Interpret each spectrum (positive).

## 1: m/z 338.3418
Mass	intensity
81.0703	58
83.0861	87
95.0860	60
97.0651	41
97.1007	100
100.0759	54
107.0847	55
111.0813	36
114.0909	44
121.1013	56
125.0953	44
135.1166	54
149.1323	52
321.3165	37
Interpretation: Likely formula C22H43NO ([M+H]+, ion C22H44NO+). Confidence 0.96. Elutes at 9.3 min.
Assigned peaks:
- 149.1323 C11H17+
- 135.1166 C10H15+
- 125.0953 C8H13O+
- 121.1013 C9H13+
- 114.0909 C6H12NO+
- 111.0813 C7H11O+
- 107.0847 C8H11+
- 100.0759 C5H10NO+
- 97.1007 C7H13+
- 97.0651 C6H9O+
- 95.0860 C7H11+
- 83.0861 C6H11+
- 81.0703 C6H9+

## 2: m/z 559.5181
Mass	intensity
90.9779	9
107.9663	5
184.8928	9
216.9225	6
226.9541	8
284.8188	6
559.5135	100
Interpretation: Likely inorganic or metal-containing ion. Confidence 0.65. Elutes at 12.1 min.

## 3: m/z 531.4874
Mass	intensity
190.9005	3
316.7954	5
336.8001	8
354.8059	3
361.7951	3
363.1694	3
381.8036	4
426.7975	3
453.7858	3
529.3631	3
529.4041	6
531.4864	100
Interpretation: The ion is C32H64N2NaO2+. Another ion of the same compound would help confirm this. Elutes at 10.7 min.

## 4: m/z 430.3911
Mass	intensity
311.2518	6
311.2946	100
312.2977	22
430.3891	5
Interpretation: Ion formula probably C25H52NO4+. A better scan would help confirm this. Confidence 0.83. Elutes at 7.4 min.
Assigned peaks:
- 430.3891 precursor
- 311.2946 C20H39O2+

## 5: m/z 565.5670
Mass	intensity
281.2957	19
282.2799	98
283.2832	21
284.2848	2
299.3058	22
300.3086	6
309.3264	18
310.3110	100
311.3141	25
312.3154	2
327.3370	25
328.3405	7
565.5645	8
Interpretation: Likely N-[2-(hexadecanoylamino)ethyl]octadecanamide, CCCCCCCCCCCCCCCCCC(=O)NCCNC(=O)CCCCCCCCCCCCCCC or a close isomer (C36H72N2O2, [M+H]+). Confidence 0.73. Elutes at 9.9 min.
Assigned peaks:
- 565.5645 precursor
- 327.3370 C20H43N2O+
- 310.3110 C20H40NO+
- 309.3264 C20H41N2+
- 299.3058 C18H39N2O+
- 282.2799 C18H36NO+
- 281.2957 C18H37N2+
Ranked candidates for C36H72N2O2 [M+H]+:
- N-[2-(hexadecanoylamino)ethyl]octadecanamide, CCCCCCCCCCCCCCCCCC(=O)NCCNC(=O)CCCCCCCCCCCCCCC: 0.73
- none of these: 0.27

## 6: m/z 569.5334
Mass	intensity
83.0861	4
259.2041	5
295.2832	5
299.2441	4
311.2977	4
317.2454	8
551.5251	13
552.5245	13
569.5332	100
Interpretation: Likely inorganic or metal-containing ion. A better scan would help confirm this. Confidence 0.78. Elutes at 8.5 min.

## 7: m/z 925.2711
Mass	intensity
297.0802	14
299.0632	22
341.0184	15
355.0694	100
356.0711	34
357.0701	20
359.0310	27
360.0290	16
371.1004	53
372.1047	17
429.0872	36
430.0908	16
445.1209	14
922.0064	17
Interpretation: Likely siloxane background ion. Confidence 0.95. Elutes at 10.9 min.

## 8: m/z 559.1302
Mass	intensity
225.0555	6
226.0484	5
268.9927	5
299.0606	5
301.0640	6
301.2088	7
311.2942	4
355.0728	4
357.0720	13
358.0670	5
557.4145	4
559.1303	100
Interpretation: Likely siloxane background ion. A better scan would help confirm this. Confidence 0.93. Elutes at 8.5 min.

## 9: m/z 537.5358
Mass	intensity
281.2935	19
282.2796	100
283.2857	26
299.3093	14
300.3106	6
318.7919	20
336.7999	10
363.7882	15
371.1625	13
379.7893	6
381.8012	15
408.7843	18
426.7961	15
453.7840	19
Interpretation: [M+H]+ of C34H68N2O2; a weak lead is N-[2-(hexadecanoylamino)ethyl]hexadecanamide, CCCCCCCCCCCCCCCC(=O)NCCNC(=O)CCCCCCCCCCCCCCC or something close to it. Elutes at 11.1 min.

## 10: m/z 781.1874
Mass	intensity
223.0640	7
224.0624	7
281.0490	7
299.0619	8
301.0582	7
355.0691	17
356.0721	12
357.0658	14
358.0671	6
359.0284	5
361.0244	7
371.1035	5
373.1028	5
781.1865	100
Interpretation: No annotation. Elutes at 10.0 min.

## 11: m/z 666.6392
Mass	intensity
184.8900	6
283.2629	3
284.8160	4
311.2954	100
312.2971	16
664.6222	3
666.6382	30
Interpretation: Ion formula probably C42H84NO4+. Confidence 0.64. Elutes at 9.4 min.
Assigned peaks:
- 666.6382 precursor
- 311.2954 C20H39O2+
Ranked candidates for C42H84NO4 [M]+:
- dimethylbis[2-(octadecanoyloxy)ethyl]azanium, CCCCCCCCCCCCCCCCCC(=O)OCC[N+](C)(C)CCOC(=O)CCCCCCCCCCCCCCCCC: 0.30
- none of these: 0.70

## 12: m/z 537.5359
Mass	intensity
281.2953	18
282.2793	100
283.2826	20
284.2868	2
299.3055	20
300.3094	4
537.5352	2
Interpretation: [M+H]+ of C34H68N2O2; a weak lead is N-[2-(hexadecanoylamino)ethyl]hexadecanamide, CCCCCCCCCCCCCCCC(=O)NCCNC(=O)CCCCCCCCCCCCCCC or something close to it. Confidence 0.68. Elutes at 11.6 min.
Assigned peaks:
- 537.5352 precursor
- 299.3055 C18H39N2O+
- 282.2793 C18H36NO+
- 281.2953 C18H37N2+
Ranked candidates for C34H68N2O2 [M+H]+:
- N-[2-(hexadecanoylamino)ethyl]hexadecanamide, CCCCCCCCCCCCCCCC(=O)NCCNC(=O)CCCCCCCCCCCCCCC: 0.68
- none of these: 0.32

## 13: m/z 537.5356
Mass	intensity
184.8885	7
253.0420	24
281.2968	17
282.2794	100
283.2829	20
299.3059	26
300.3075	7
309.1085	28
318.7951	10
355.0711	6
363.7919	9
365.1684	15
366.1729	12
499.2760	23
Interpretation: Likely N-[2-(hexadecanoylamino)ethyl]hexadecanamide, CCCCCCCCCCCCCCCC(=O)NCCNC(=O)CCCCCCCCCCCCCCC or a close isomer (C34H68N2O2, [M+H]+). Elutes at 9.8 min.

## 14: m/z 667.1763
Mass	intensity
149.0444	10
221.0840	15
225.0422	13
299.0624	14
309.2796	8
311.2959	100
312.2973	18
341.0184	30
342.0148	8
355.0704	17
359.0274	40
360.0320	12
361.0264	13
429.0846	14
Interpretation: Likely siloxane background ion. Confidence 0.95. Elutes at 9.5 min.

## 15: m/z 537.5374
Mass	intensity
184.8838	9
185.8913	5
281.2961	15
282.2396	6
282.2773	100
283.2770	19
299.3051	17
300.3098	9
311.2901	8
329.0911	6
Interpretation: Ion formula probably C34H69N2O2+. A better scan would help confirm this. Elutes at 9.4 min.

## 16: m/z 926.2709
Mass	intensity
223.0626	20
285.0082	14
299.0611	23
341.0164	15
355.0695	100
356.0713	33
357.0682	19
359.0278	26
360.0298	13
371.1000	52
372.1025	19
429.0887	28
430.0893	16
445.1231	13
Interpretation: Likely siloxane background ion. Confidence 0.95. Elutes at 10.9 min.

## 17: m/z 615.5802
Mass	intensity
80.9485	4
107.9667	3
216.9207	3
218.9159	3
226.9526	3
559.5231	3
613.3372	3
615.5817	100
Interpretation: The ion is C38H76N2NaO2+. Another ion of the same compound would help confirm this. Elutes at 11.9 min.

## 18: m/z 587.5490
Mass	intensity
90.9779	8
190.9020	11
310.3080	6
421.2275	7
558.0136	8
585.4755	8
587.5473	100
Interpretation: The ion is C36H72N2NaO2+. Another ion of the same compound would help confirm this. Elutes at 10.5 min.

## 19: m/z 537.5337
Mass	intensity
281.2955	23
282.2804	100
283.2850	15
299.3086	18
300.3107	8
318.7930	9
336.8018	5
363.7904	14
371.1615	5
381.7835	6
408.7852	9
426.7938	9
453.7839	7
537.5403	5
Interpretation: The ion is C34H69N2O2+. Elutes at 10.5 min.

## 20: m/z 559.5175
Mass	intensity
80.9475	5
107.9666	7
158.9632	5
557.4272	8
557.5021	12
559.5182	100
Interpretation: Likely inorganic or metal-containing ion. Confidence 0.80. Elutes at 11.2 min.

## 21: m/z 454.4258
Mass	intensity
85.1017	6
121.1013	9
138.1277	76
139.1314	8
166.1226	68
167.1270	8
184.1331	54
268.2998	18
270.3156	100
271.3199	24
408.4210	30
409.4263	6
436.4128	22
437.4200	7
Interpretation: [M+H]+ of C28H55NO3; a weak lead is 10-(octadecylamino)-10-oxodecanoic acid, CCCCCCCCCCCCCCCCCCNC(=O)CCCCCCCCC(=O)O or something close to it. Confidence 0.69. Elutes at 9.2 min.
Assigned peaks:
- 408.4210 C27H54NO+
- 270.3156 C18H40N+
- 268.2998 C18H38N+
- 184.1331 C10H18NO2+
- 166.1226 C10H16NO+
- 138.1277 C9H16N+
- 121.1013 C9H13+
- 85.1017 C6H13+
Ranked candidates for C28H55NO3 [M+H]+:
- 10-(octadecylamino)-10-oxodecanoic acid, CCCCCCCCCCCCCCCCCCNC(=O)CCCCCCCCC(=O)O: 0.69
- none of these: 0.31

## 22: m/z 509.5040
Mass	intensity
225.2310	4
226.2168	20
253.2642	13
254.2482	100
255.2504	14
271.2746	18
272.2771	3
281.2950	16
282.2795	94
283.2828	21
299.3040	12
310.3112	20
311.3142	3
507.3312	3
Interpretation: [M+H]+ of C32H64N2O2; a weak lead is N-[2-(tetradecanoylamino)ethyl]hexadecanamide, CCCCCCCCCCCCCCCC(=O)NCCNC(=O)CCCCCCCCCCCCC or something close to it. Confidence 0.50. Elutes at 10.7 min.
Assigned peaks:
- 310.3112 C20H40NO+
- 282.2795 C18H36NO+
- 281.2950 C18H37N2+
- 271.2746 C16H35N2O+
- 254.2482 C16H32NO+
- 253.2642 C16H33N2+
- 226.2168 C14H28NO+
Ranked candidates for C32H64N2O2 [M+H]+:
- N-[2-(tetradecanoylamino)ethyl]hexadecanamide, CCCCCCCCCCCCCCCC(=O)NCCNC(=O)CCCCCCCCCCCCC: 0.50
- none of these: 0.50

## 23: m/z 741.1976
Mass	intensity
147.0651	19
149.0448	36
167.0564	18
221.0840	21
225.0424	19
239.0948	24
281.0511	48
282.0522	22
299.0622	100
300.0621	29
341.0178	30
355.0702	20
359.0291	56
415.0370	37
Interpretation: Fragments with one fitting formula: 167.0564 C6H7N4O2+, 149.0448 C5H9O5+, 147.0651 C6H11O4+. Elutes at 10.0 min.

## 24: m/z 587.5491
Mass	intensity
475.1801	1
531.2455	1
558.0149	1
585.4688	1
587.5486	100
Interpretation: The ion is C36H72N2NaO2+. Another ion of the same compound would help confirm this. Elutes at 10.0 min.

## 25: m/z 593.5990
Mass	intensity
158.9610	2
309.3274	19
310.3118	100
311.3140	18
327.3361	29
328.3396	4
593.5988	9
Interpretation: Ion formula probably C38H77N2O2+. The call may need more than this one scan. Elutes at 12.1 min.

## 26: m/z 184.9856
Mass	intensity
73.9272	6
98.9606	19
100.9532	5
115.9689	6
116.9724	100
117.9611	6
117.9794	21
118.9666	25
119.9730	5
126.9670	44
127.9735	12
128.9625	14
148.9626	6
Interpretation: Likely inorganic or metal-containing ion. Confidence 0.80. Elutes at 11.4 min.

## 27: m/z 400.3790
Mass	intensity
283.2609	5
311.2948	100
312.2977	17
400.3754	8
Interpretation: Ion formula probably C24H50NO3+. Confidence 0.86. Elutes at 7.7 min.
Assigned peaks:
- 400.3754 precursor
- 311.2948 C20H39O2+
Ranked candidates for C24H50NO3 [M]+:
- 2-hydroxyethyl-dimethyl-(2-octadecanoyloxyethyl)azanium, CCCCCCCCCCCCCCCCCC(=O)OCC[N+](C)(C)CCO: 0.45
- none of these: 0.55

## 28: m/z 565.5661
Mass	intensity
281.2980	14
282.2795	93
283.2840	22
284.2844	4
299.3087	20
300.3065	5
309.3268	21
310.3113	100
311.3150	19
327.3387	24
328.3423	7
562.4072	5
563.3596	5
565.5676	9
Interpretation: Ion formula probably C36H73N2O2+. The call may need more than this one scan. Confidence 0.83. Elutes at 10.5 min.
Assigned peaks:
- 565.5676 precursor
- 310.3113 C20H40NO+
- 309.3268 C20H41N2+
- 282.2795 C18H36NO+
Ranked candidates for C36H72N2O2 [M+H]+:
- N-[2-(hexadecanoylamino)ethyl]octadecanamide, CCCCCCCCCCCCCCCCCC(=O)NCCNC(=O)CCCCCCCCCCCCCCC: 0.11
- CCCCCCCCCCCCCCCC(=O)NCCN(CC)C(=O)CCCCCCCCCCCCCCC (in silico): 0.05
- none of these: 0.84

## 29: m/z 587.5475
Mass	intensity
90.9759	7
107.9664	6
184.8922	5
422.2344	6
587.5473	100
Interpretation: Likely inorganic or metal-containing ion. Confidence 0.65. Elutes at 11.6 min.

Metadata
Source: Acinonyx jubatus
Mass spectrometer: maXis
Material: Grass mix - kikuya / bermuda
Project: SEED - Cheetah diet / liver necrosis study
